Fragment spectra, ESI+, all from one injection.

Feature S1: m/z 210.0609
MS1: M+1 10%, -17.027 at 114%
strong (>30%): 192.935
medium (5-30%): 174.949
Best ion formula, uncertain: C6H12NO7+. This ion alone may not settle the call. Some main peaks are unassigned, so the spectrum may be mixed. Elutes at 8.1 min. CE 35.

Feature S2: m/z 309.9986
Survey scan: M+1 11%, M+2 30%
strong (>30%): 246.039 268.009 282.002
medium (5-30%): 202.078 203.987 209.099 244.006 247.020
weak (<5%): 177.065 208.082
Likely inorganic or metal-containing ion. A better scan would help confirm this. (p = 0.78). Elutes at 1.1 min. CE 35.

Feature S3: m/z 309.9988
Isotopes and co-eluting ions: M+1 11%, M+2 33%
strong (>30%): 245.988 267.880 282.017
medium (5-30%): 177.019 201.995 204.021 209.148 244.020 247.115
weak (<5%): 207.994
Likely inorganic or metal-containing ion. A better scan would help confirm this. (p = 0.78). Elutes at 5.3 min. CE 35.

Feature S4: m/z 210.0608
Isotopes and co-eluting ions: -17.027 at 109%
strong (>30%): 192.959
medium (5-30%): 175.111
Best ion formula, uncertain: C6H12NO7+. This ion alone may not settle the call. Some main peaks are unassigned, so the spectrum may be mixed. Elutes at 8.0 min. CE 35.

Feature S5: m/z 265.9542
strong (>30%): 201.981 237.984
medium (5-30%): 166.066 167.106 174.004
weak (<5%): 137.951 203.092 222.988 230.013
Likely inorganic or metal-containing ion. A better scan would help confirm this. (p = 0.78). Elutes at 0.1 min. CE 35.

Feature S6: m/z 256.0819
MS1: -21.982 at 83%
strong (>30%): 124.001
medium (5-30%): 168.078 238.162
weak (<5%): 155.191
Best ion formula, uncertain: C11H14NO6+. A better scan would help confirm this. (p = 0.84). Elutes at 6.9 min. CE 35.

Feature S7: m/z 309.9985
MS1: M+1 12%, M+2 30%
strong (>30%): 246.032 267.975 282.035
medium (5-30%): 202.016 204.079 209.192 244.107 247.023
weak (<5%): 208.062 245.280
Likely inorganic or metal-containing ion. A better scan would help confirm this. (p = 0.78). Elutes at 4.8 min. CE 35.

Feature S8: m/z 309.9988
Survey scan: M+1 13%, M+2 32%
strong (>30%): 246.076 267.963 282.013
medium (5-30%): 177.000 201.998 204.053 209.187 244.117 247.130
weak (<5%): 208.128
Likely inorganic or metal-containing ion. A better scan would help confirm this. (p = 0.78). Elutes at 1.7 min. CE 35.

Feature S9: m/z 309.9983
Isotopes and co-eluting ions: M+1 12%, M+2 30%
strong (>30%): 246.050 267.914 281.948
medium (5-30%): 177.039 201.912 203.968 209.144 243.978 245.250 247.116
Likely inorganic or metal-containing ion. A better scan would help confirm this. (p = 0.78). Elutes at 3.0 min. CE 35.

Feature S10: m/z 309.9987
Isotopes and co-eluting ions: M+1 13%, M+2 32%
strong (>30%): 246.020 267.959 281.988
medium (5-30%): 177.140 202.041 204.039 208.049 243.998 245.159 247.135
Likely inorganic or metal-containing ion. (p = 0.80). Elutes at 3.7 min. CE 35.

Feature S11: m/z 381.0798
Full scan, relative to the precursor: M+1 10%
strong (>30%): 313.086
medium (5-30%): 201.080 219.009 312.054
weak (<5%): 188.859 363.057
Likely inorganic or metal-containing ion. A better scan would help confirm this. (p = 0.78). Elutes at 6.8 min. CE 35.

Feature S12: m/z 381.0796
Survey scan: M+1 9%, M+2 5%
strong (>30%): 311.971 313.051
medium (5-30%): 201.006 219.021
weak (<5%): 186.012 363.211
Likely inorganic or metal-containing ion. A better scan would help confirm this. (p = 0.78). Elutes at 6.4 min. CE 35.

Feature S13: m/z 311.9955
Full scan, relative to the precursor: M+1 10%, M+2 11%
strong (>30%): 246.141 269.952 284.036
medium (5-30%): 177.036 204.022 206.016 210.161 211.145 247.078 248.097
Likely inorganic or metal-containing ion. A better scan would help confirm this. (p = 0.78). Elutes at 0.1 min. CE 35.

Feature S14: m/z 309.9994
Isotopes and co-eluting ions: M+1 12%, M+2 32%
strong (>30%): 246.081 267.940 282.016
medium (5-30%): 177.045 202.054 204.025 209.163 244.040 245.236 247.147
Likely inorganic or metal-containing ion. A better scan would help confirm this. (p = 0.78). Elutes at 2.2 min. CE 35.

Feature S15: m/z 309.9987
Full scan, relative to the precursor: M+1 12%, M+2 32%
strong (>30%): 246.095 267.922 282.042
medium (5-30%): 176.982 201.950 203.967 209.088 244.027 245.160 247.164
Likely inorganic or metal-containing ion. A better scan would help confirm this. (p = 0.78). Elutes at 5.9 min. CE 35.

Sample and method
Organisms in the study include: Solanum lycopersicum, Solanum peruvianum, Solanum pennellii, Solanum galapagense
MS platform: LTQ-FT (Thermo Fisher Scientific)
This injection: tissue: fruit; organism: Solanum pennellii; cultivar: LA0716
Data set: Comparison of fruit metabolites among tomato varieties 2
